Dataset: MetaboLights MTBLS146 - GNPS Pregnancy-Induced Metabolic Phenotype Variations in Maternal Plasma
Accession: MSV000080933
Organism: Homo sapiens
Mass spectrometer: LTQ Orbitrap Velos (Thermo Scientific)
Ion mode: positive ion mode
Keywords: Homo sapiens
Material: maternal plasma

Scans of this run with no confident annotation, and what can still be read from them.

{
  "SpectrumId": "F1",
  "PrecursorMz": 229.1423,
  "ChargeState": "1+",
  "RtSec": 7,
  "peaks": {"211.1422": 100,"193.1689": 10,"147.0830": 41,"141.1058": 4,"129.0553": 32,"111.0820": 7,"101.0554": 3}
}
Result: Tentative composition C12H21O4+. This scan alone may not settle the call. Much of the strong signal is not assigned to this ion.

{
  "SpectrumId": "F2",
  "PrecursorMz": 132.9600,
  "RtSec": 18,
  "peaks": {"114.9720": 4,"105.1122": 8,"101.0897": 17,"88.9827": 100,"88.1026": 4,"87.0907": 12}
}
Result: Reads as inorganic or metal-containing ion. This scan alone may not settle the call. Confidence 0.78.

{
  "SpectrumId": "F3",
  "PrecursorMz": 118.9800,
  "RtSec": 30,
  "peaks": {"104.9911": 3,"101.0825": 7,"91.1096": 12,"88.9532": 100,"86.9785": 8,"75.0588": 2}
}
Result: Reads as inorganic or metal-containing ion. Confidence 0.80.

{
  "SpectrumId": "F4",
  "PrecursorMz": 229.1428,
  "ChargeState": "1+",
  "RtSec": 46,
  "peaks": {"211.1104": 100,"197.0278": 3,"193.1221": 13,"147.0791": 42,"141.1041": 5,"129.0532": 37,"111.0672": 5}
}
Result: Tentative composition C12H21O4+. This scan alone may not settle the call. Much of the strong signal is not assigned to this ion.

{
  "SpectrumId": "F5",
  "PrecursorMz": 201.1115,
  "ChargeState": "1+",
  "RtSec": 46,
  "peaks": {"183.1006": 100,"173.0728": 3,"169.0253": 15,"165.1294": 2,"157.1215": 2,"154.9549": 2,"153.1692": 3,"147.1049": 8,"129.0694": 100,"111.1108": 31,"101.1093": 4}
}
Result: Tentative composition C10H17O4+. This scan alone may not settle the call. Confidence 0.72.
Assigned peaks: m/z 183.1006 C10H15O3+ loss of H2O | m/z 129.0694 C10H9+ loss of H8O4

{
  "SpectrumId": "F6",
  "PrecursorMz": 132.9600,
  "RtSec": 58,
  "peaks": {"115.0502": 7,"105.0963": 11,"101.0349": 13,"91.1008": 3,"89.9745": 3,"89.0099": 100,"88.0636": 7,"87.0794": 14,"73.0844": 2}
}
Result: Reads as inorganic or metal-containing ion. This scan alone may not settle the call. Confidence 0.78.

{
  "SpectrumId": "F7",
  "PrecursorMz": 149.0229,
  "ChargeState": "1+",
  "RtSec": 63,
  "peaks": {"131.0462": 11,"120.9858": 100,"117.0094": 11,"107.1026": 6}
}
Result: Tentative composition C8H5O3+. This scan alone may not settle the call. Much of the strong signal is not assigned to this ion.

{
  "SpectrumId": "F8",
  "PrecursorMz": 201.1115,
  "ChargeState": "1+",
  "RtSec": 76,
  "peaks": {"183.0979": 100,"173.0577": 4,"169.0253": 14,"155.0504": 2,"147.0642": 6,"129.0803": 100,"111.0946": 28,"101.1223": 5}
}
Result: Tentative composition C10H17O4+. This scan alone may not settle the call. Much of the strong signal is not assigned to this ion.

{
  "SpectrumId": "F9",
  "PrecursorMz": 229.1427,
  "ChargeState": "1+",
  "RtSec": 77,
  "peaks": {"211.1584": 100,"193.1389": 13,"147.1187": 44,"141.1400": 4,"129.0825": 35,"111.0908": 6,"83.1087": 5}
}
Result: Tentative composition C12H21O4+. This scan alone may not settle the call. Much of the strong signal is not assigned to this ion.

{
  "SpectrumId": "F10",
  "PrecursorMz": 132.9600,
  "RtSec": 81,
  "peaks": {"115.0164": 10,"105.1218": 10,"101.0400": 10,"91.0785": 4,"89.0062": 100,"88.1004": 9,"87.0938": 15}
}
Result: Reads as inorganic or metal-containing ion. This scan alone may not settle the call. Confidence 0.78.

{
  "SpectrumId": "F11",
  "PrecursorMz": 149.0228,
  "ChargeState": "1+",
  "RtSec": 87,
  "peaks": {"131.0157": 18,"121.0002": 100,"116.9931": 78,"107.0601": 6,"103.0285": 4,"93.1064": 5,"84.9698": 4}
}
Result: Tentative composition C8H5O3+. This scan alone may not settle the call. Much of the strong signal is not assigned to this ion.

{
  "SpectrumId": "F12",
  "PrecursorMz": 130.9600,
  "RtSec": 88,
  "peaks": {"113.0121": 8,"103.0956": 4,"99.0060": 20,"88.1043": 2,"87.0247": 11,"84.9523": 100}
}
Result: Reads as inorganic or metal-containing ion. This scan alone may not settle the call. Confidence 0.78.

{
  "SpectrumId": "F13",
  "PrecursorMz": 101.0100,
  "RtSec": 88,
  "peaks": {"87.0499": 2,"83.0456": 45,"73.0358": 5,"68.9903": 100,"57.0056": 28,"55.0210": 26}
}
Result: Reads as inorganic or metal-containing ion. This scan alone may not settle the call. Confidence 0.78.

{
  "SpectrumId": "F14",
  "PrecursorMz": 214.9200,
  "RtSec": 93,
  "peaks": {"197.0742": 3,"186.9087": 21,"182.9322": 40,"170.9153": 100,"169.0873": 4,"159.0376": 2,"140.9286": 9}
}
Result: Reads as inorganic or metal-containing ion. This scan alone may not settle the call. Confidence 0.78.

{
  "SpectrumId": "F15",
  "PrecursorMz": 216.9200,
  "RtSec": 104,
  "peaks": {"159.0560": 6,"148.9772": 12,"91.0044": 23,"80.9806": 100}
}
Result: Reads as inorganic or metal-containing ion. This scan alone may not settle the call. Confidence 0.78.

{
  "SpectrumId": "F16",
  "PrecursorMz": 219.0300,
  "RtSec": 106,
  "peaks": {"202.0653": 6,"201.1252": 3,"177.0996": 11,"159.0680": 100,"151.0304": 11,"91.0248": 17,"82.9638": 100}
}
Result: Reads as inorganic or metal-containing ion. This scan alone may not settle the call. Confidence 0.78.

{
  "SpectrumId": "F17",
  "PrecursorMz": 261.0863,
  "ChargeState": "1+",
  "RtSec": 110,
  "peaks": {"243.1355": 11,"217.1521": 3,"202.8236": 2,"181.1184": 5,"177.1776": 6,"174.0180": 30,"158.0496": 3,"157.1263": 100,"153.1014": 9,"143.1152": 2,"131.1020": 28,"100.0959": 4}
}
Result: Composition C8H18N2NaO4S+; not identified further. This scan alone may not settle the call. Much of the strong signal is not assigned to this ion.

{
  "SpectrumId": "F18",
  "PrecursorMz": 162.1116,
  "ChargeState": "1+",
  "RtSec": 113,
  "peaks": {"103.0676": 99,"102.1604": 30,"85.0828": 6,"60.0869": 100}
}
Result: Tentative composition C7H16NO3+. Much of the strong signal is not assigned to this ion.

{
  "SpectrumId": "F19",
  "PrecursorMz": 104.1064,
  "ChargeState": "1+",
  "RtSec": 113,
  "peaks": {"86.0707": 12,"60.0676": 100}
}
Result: Tentative composition C5H14NO+. Much of the strong signal is not assigned to this ion.

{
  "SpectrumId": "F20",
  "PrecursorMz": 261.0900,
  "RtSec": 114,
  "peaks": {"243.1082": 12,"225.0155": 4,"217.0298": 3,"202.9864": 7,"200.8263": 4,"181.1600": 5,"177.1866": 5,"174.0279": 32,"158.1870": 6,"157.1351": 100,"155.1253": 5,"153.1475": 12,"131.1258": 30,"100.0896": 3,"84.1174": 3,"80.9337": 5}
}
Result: [M+Na]+ of C8H18N2O4S, probably 4-(2-Hydroxyethyl)-1-piperazineethanesulfonic acid, O=S(=O)(O)CCN1CCN(CCO)CC1. Likely class: Diazinanes. This scan alone may not settle the call. Confidence 0.84.
Assigned peaks: m/z 157.1351 C8H17N2O+ from *CCN1CCN(CCO)CC1
Ranked candidates for C8H18N2O4S [M+Na]+: 4-(2-Hydroxyethyl)-1-piperazineethanesulfonic acid, O=S(=O)(O)CCN1CCN(CCO)CC1, p=84% | something else, p=16%

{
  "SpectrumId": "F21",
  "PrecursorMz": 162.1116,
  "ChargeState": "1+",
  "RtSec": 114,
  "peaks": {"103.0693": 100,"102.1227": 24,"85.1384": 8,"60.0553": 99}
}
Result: Tentative composition C7H16NO3+. This scan alone may not settle the call. Much of the strong signal is not assigned to this ion.

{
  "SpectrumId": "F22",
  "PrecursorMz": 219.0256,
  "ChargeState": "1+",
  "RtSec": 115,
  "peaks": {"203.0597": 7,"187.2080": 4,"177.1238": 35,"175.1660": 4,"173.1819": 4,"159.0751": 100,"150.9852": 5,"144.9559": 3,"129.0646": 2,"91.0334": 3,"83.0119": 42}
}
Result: Reads as inorganic or metal-containing ion. This scan alone may not settle the call. Confidence 0.78.

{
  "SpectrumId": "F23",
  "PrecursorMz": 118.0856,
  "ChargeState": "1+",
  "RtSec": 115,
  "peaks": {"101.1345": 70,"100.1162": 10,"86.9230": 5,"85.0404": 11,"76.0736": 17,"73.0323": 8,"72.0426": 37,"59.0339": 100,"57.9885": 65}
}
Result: Tentative composition C5H12NO2+. This scan alone may not settle the call. Much of the strong signal is not assigned to this ion.

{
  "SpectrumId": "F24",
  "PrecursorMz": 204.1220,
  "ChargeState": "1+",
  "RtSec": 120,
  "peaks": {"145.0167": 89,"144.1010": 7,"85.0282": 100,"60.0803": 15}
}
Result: Tentative composition C9H18NO4+. This scan alone may not settle the call. Confidence 0.68.
Assigned peaks: m/z 144.1010 C7H14NO2+ loss of C2H4O2 | m/z 85.0282 C4H5O2+ | m/z 60.0803 C3H10N+

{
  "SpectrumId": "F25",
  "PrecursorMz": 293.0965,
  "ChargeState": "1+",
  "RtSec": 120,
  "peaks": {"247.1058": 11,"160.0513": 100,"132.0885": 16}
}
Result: Composition C10H17N2O8+; not identified further. This scan alone may not settle the call.
